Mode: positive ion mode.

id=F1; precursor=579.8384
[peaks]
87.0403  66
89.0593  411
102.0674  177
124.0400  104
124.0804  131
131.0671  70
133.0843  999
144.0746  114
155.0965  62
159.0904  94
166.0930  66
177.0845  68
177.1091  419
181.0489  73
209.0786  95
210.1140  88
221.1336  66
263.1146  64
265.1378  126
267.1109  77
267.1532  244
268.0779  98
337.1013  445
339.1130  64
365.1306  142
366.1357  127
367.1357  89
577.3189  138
By mass alone: 144.0746 C5H10N3O2+, 89.0593 C4H9O2+. Possible markers: 89.0593 (polyethylene glycol unit). No confident formula. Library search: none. Elutes at 4.0 min.

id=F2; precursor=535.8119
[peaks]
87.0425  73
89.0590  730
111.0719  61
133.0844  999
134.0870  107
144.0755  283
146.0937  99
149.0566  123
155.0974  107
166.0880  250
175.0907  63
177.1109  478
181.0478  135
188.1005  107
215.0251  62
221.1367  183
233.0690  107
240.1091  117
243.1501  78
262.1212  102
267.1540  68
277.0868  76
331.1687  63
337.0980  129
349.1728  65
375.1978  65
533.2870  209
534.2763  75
By mass alone: 89.0590 C4H9O2+, 87.0425 C4H7O2+. Possible markers: 89.0590 (polyethylene glycol unit). No confident formula. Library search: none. Elutes at 4.0 min.

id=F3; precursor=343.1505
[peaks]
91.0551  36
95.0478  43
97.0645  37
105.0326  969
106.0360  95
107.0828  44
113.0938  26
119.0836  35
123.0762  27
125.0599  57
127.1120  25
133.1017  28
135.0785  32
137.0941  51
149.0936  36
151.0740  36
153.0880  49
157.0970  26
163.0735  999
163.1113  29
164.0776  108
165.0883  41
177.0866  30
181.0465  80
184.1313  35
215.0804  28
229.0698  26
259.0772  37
Likely Di(propylene glycol) dibenzoate, CC(COCC(C)OC(=O)c1ccccc1)OC(=O)c1ccccc1 or a close isomer (C20H22O5, [M+H]+). Class: Benzene and substituted derivatives. Confidence 0.86. Elutes at 4.0 min.
Candidates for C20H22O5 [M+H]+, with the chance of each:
- Di(propylene glycol) dibenzoate, CC(COCC(C)OC(=O)c1ccccc1)OC(=O)c1ccccc1 (0.29)
- 2-(2-benzoyloxypropoxy)propyl benzoate, CC(COC(=O)c1ccccc1)OCC(C)OC(=O)c1ccccc1 (0.15)
- 3-(3-benzoyloxypropoxy)propyl benzoate, O=C(OCCCOCCCOC(=O)c1ccccc1)c1ccccc1 (0.11)
- 2-(1-benzoyloxypropan-2-yloxy)propyl benzoate, CC(COC(=O)c1ccccc1)OC(C)COC(=O)c1ccccc1 (0.06)
- other (0.39)

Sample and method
Species: Homo sapiens
Acquired on: maXis
Preparation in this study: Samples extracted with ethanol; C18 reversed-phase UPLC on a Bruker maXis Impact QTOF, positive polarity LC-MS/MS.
Material: feces
Method: C18 RP-UPLC maXis Impact positive mode
Clinical group: healthy late preterm infant
MassIVE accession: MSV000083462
